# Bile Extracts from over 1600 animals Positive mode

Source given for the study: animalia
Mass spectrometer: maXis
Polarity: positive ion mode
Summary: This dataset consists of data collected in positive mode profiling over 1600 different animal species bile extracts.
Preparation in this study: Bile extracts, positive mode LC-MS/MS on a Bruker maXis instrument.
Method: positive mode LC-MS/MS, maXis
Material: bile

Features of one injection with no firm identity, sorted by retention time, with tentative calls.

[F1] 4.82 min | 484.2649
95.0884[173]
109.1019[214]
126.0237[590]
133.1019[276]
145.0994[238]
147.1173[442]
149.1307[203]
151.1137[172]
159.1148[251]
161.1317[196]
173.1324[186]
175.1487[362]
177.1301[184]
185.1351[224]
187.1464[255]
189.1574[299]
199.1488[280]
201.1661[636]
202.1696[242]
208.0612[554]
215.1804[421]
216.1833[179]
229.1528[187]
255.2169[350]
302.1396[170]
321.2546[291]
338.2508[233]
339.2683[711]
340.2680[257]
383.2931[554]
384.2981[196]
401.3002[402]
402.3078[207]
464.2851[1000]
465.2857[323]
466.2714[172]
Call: Ion formula probably C26H39NNaO6+. Another ion of the same compound would help confirm this.

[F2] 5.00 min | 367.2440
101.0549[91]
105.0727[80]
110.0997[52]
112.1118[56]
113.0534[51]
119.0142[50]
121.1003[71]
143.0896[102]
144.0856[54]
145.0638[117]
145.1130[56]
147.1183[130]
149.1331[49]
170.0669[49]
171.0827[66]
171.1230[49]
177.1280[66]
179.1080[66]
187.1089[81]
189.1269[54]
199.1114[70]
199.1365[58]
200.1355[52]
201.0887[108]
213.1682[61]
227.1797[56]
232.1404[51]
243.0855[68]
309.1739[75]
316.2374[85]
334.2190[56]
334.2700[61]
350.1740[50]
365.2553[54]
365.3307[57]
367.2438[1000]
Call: Ion formula probably C19H36NaO5+. Another ion of the same compound would help confirm this.

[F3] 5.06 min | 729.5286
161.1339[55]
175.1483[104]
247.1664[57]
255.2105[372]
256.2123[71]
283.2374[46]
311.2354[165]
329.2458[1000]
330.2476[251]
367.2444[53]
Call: Ion formula probably C44H73O8+.
Annotated peaks: 161.1339 C12H17+; 175.1483 C13H19+; 255.2105 C19H27+; 311.2354 C22H31O+; 329.2458 C22H33O2+; 367.2444 C28H31+
Chance of each structure for C22H36O4 [2M+H]+: Bis-nor-chenodeoxycholic-acid, CC(C(=O)O)C1CCC2C3C(O)CC4CC(O)CCC4(C)C3CCC12C: 15%; Dinordeoxycholic acid, CC(C(=O)O)C1CCC2C3CCC4CC(O)CCC4(C)C3CC(O)C12C: 10%; CC1CC2C(C(O)CC3CC(O)CCC32C)C2CCC(C(C)C(=O)O)C12: 4%; other: 71%

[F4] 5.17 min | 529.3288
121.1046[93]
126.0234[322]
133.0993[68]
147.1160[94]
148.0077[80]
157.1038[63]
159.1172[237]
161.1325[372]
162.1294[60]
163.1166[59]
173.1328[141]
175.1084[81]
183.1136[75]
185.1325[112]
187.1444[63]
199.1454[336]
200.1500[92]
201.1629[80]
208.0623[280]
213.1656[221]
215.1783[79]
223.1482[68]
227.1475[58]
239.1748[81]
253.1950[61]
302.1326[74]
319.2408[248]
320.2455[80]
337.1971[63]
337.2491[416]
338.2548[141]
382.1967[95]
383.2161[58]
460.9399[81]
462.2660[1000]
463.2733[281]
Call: Low-mass fragments fit 173.1328 C13H17+, 161.1325 C12H17+, 159.1172 C12H15+. Ranked ion formulas (unconfirmed): C27H49N2O6S+ (90% of fragment height).

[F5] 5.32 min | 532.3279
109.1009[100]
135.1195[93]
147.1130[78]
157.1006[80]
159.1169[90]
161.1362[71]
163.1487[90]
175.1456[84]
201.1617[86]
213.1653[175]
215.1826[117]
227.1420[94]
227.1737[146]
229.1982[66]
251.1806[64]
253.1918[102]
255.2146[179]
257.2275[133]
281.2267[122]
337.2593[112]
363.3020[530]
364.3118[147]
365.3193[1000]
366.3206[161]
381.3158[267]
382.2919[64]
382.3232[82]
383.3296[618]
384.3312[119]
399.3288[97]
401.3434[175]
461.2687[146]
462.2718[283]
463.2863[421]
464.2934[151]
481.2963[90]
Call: Ion C27H50NO7S+, likely [M+NH4]+ of C27H46O7S; structure open.

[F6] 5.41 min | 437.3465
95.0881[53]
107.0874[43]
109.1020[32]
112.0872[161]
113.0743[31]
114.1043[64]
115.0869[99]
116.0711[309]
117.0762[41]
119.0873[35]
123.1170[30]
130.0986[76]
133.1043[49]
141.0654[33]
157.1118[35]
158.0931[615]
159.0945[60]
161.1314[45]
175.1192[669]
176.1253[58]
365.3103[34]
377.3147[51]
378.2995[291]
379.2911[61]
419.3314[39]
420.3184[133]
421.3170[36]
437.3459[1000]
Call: Likely the lipid FA 18:2 amide of arginine (C24H44N4O3, [M+H]+).
Annotated peaks: 109.1020 C8H13+; 112.0872 C5H10N3+; 115.0869 C5H11N2O+; 116.0711 C5H10NO2+; 123.1170 C9H15+; 141.0654 C6H9N2O2+; 158.0931 C6H12N3O2+; 161.1314 C12H17+; 175.1192 C6H15N4O2+; 377.3147 C23H41N2O2+ loss of CH4N2O; 378.2995 C23H40NO3+ loss of CH5N3; 421.3170 C23H41N4O3+ loss of CH4; 437.3459 C24H45N4O3+ (precursor)

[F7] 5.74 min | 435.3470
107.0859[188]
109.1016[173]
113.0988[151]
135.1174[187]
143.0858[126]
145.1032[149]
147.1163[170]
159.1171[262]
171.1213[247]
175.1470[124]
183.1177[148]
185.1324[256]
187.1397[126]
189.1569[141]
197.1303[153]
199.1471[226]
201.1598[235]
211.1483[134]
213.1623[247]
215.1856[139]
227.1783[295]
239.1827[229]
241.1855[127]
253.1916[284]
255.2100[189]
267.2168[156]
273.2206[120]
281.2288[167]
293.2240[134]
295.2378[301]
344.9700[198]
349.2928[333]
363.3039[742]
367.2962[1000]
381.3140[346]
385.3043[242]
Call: Ion formula probably C27H47O4+.

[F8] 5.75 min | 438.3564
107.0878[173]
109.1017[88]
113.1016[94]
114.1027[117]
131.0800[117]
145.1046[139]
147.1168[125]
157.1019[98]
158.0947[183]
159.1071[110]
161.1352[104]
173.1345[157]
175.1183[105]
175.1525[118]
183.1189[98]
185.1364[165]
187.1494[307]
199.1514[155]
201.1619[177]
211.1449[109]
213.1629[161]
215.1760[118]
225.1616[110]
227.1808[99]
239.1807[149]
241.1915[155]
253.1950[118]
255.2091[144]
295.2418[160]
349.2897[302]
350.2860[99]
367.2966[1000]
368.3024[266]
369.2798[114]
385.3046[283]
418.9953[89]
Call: Ion C26H48NO4+, likely [M+NH4]+ of C26H44O4; structure open. Some main peaks are unassigned, so the spectrum may be mixed.
